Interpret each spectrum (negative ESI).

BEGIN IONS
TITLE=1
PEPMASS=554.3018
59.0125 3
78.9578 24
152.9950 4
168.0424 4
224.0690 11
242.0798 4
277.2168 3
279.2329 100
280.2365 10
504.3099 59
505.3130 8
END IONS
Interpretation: Likely the lipid LPC 18:2 (C26H50NO7P, [M+Cl]-). (p = 0.71). Collision energy 27.5.
Peak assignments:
279.2329 C18H31O2-

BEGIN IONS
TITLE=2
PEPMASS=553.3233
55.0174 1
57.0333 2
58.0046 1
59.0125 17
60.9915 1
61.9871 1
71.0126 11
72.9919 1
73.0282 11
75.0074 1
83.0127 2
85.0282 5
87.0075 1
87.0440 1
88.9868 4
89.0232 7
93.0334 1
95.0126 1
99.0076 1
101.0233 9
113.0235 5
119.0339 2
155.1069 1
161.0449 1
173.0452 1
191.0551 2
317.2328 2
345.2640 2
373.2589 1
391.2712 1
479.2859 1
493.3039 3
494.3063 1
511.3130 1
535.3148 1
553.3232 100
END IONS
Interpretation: Mass differences fit C2H4O2 to 493.3039. Tentative formulas, best first: C27H45N4O8- (score 0.14, explains 92%). Collision energy 27.5.

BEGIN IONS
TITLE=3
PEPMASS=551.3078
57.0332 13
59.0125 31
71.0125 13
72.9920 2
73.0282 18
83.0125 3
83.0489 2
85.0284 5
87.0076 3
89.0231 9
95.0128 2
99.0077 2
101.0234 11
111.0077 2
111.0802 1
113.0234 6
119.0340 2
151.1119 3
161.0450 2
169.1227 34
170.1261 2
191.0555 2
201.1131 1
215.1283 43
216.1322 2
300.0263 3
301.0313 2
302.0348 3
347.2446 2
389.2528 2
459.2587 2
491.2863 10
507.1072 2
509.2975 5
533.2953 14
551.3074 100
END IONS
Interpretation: Composition C26H47O12-; not identified further. Collision energy 27.5.

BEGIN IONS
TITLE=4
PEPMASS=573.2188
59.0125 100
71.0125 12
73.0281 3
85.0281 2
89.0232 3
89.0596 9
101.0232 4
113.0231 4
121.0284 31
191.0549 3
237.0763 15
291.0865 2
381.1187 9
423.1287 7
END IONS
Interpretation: Composition C26H37O14-; not identified further. Collision energy 27.5.

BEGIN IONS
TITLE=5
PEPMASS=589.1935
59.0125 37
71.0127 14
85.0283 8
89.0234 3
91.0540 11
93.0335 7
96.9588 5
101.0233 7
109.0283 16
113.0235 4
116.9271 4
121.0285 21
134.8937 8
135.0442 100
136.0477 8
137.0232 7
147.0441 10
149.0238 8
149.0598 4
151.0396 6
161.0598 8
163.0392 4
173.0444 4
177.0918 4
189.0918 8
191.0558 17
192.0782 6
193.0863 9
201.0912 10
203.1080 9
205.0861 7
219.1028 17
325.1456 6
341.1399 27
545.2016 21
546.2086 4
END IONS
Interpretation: Tentative formulas, best first: C30H29N4O9- (score 0.09, explains 83%). Collision energy 27.5.

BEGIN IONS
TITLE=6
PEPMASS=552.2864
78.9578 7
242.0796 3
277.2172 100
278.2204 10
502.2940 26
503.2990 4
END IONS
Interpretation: Tentatively the lipid LPC 18:3 (C26H48NO7P, [M+Cl]-). (p = 0.60). Collision energy 27.5.
Peak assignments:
277.2172 C18H29O2-

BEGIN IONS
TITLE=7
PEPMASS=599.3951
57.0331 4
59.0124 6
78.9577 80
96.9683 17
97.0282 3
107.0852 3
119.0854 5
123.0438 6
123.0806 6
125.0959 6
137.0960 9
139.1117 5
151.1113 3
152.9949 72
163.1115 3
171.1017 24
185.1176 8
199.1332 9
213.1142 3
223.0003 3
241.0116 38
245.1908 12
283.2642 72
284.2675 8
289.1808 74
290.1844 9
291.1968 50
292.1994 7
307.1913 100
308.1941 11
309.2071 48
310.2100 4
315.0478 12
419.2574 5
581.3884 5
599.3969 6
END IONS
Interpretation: Best ion formula, uncertain: C36H55O7-. (p = 0.78). Collision energy 27.5.
Peak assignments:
245.1908 C17H25O-
283.2642 C18H35O2-
289.1808 C18H25O3-
291.1968 C18H27O3-
307.1913 C18H27O4-
309.2071 C18H29O4-
599.3969 precursor

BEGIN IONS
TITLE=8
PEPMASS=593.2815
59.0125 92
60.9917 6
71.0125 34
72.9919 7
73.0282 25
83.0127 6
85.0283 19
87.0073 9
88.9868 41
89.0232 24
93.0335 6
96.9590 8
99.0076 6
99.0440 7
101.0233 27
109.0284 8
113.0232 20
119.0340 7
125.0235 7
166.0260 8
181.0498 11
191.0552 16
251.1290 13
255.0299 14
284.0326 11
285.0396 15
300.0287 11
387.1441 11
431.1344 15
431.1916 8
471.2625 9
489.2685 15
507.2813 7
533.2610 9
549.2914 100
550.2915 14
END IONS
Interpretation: Mass differences fit CO2 to 549.2914. Fragments with one fitting formula: 166.0260 C6H4N3O3-. Collision energy 27.5.

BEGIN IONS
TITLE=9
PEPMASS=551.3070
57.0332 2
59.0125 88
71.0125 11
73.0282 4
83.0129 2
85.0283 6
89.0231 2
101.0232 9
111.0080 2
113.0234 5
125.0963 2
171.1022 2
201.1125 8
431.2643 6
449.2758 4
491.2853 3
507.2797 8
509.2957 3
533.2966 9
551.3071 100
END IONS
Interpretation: Best ion formula, uncertain: C26H47O12-. This spectrum alone may not be enough to confirm it. Collision energy 27.5.

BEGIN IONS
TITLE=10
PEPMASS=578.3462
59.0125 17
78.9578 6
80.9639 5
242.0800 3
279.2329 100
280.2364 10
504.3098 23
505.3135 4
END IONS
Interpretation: Tentatively the lipid LPC 18:2 (C26H50NO7P, [M+CH3COO]-). (p = 0.50). Collision energy 27.5.
Peak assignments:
279.2329 C18H31O2-
504.3098 C25H47NO7P- (loss of C3H6O2)

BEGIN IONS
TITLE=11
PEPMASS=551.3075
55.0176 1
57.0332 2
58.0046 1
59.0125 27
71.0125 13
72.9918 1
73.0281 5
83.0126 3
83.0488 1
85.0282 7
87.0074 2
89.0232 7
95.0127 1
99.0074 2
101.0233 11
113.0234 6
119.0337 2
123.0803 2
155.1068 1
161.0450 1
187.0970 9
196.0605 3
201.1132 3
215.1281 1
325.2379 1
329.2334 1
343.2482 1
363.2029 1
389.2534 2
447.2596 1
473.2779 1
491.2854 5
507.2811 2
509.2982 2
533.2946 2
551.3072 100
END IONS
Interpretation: Tentative formulas, best first: C27H43N4O8- (score 0.08, explains 92%). Collision energy 27.5.

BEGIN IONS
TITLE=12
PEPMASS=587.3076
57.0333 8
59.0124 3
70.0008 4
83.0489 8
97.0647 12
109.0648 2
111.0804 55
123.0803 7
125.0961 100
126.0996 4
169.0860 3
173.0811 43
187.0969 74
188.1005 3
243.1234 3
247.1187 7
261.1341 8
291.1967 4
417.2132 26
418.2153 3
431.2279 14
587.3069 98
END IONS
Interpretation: Tentative formulas, best first: C30H43N4O8- (score 0.10, explains 92%). Collision energy 27.5.

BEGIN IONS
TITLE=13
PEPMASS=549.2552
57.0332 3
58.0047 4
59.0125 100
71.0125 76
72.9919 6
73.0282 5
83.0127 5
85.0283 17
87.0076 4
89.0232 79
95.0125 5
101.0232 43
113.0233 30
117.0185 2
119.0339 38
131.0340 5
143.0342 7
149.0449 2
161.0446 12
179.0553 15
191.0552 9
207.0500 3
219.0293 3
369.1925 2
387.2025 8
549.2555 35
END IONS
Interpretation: Best ion formula, uncertain: C25H41O13-. This spectrum alone may not be enough to confirm it. Collision energy 27.5.

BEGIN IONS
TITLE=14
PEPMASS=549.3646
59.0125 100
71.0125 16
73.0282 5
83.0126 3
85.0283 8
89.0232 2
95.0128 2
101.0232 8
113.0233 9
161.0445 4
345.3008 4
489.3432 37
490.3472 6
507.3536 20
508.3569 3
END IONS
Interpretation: Best ion formula, uncertain: C28H53O10-. This spectrum alone may not be enough to confirm it. Collision energy 27.5.

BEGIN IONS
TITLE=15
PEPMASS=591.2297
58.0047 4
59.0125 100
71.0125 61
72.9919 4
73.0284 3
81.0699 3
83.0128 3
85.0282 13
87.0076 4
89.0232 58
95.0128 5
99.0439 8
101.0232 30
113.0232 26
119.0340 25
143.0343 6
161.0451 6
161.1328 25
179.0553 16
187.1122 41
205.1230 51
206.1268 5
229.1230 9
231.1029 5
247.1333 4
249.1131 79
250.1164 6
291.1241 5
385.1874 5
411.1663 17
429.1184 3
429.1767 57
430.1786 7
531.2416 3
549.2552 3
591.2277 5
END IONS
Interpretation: Mass differences fit C6H10O5 to 429.1767, C6H12O6 to 411.1663. Collision energy 27.5.

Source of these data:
Species named by the depositors: Morus alba
MS platform: Q Exactive
Dataset: Reference metabolome of Morus alba, several tissues, redundant spectra removed
